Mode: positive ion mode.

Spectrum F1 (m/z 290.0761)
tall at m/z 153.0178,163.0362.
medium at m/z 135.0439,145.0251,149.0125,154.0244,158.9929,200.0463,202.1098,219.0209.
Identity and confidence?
Ranked ion formulas (unconfirmed): C9H18NNaO6P+ 0.09. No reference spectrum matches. Elutes at 3.9 min.

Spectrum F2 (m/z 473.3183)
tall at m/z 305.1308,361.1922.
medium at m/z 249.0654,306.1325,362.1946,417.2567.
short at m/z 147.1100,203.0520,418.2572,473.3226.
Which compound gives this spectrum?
Ranked ion formulas (unconfirmed): C28H45N2O2S+ 0.14. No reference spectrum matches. Elutes at 9.3 min.

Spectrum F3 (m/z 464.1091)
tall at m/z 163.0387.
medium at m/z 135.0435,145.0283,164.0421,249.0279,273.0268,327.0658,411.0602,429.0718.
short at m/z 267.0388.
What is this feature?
Neutral losses: H2O + NH3 to 429.0718. Ranked ion formulas (unconfirmed): C23H18N3O8+ 0.68. The first would be C23H17N3O8 as [M+H]+. If C23H18N3O8+: peaks explained: 429.0718 C23H13N2O7+, 327.0658 C21H11O4+, 163.0387 C9H7O3+, 145.0283 C9H5O2+, 135.0435 C8H7O2+. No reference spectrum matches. Elutes at 2.1 min.

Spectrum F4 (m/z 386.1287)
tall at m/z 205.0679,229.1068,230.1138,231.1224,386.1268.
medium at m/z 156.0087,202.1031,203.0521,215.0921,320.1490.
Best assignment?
Ion C18H20N5O3S+, likely [M+H]+ of C18H19N5O3S; structure open. Elutes at 5.4 min.
Peak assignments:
- 156.0087 = C4H4N4OS+•
- 203.0521 = C12H11OS+ (loss of C6H9N5O2)
- 205.0679 = C12H13OS+ (loss of C6H7N5O2)
- 215.0921 = C11H11N4O+ (loss of C7H9NO2S)
- 229.1068 = C12H13N4O+ (loss of C6H7NO2S)
- 231.1224 = C12H15N4O+ (loss of C6H5NO2S)
- 320.1490 = C18H18N5O+ (loss of H2O2S)
- 386.1268 = C18H20N5O3S+ (precursor)

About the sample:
Source given for the study: food metagenome
MS platform: maXis
Material: supernatant from fermenting juice
Method: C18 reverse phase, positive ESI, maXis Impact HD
Strain: apple variety Fuji
Extract: methanol
Latitude and longitude as deposited: 33.07 N, 116.59 W
Time: day 4 of fermentation
Study: GFOP - Food - Plate1-26;28
Tags: Food, Global FoodOmics, GFOP, Beverage
